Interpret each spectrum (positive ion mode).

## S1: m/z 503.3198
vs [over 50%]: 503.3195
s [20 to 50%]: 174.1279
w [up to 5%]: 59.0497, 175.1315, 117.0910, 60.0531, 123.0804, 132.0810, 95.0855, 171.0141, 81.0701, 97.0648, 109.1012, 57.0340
Composition C24H48NaO9+; not identified further. Another ion of the same compound would help confirm this. RT 4.3 min.

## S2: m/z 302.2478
vs [over 50%]: 302.2474 [C20H32NO+ (precursor)]
s [20 to 50%]: 204.1749 [C14H22N+ loss of C6H10O]
m [5 to 20%]: 205.1783
w [up to 5%]: 171.0141, 232.2059 [C16H26N+ loss of C4H6O], 95.0856 [C7H11+], 87.0443, 81.0702 [C6H9+], 231.0781, 175.0155, 99.0442, 74.0968 [C4H12N+], 83.0857 [C6H11+], 109.1013 [C8H13+], 284.2938, 95.0160, 69.0703 [C5H9+], 57.0704 [C4H9+]
C20H32NO+; most likely C20H31NO as [M+H]+. No structure assigned. RT 4.3 min.

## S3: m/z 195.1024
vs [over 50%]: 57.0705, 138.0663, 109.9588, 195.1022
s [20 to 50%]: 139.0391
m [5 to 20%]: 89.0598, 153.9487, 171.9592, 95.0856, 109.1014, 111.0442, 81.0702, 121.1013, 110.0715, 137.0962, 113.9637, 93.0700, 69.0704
C11H15O3+; most likely C11H14O3 as [M+H]+. No structure assigned. RT 4.3 min.

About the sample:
MS platform: Q Exactive
Preparation in this study: Thermo Vanquish UHPLC coupled to Q Exactive, data-dependent acquisition, positive ionisation mode.
Method: Q Exactive, Vanquish, DDA, positive mode
Project: cyclic peptide 94NPD2 - positive mode
MassIVE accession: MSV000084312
